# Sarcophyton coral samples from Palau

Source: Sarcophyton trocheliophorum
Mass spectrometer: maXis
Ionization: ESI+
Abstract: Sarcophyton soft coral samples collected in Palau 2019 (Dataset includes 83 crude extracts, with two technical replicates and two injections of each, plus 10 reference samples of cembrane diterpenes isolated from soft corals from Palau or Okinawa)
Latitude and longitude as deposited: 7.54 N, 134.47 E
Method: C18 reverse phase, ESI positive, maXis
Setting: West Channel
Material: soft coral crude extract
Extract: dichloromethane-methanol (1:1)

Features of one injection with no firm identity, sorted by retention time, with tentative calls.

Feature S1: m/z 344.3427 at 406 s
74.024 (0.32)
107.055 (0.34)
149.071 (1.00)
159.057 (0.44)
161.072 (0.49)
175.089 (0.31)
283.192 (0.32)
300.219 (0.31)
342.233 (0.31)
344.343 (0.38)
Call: Small ions: 74.024 C2H4NO2+. Formula: undetermined. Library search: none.

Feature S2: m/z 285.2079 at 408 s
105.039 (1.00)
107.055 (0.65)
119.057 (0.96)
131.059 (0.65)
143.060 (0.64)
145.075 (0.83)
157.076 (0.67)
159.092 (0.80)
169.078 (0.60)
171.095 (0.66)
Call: Small ions: 157.076 C10H9N2+. Formula: undetermined. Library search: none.

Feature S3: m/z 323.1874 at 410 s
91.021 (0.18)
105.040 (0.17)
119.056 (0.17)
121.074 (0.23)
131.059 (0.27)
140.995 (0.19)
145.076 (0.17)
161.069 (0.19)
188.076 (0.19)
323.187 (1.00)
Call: Small ions: 145.076 C9H9N2+. Formula: undetermined. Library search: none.

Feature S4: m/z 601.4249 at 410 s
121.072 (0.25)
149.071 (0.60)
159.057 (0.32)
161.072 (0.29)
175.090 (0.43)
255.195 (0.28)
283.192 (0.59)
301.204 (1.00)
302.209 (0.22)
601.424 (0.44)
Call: Formula: undetermined. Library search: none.

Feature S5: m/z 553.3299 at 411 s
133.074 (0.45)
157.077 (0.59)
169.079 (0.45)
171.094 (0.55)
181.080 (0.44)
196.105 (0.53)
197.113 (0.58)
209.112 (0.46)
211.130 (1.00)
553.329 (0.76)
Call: Formula: undetermined. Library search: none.

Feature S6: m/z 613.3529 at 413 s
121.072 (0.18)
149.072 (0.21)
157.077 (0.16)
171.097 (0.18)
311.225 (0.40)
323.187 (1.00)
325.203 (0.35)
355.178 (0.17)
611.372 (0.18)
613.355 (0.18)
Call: Formula: undetermined. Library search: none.

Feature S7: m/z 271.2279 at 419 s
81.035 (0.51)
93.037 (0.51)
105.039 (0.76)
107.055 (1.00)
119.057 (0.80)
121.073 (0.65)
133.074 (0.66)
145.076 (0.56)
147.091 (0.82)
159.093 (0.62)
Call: Formula: undetermined. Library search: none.

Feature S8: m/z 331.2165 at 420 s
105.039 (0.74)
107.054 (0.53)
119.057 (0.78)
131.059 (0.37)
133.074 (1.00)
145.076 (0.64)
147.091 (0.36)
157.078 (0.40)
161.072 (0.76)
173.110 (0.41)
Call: Small ions: 145.076 C9H9N2+. Formula: undetermined. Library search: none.
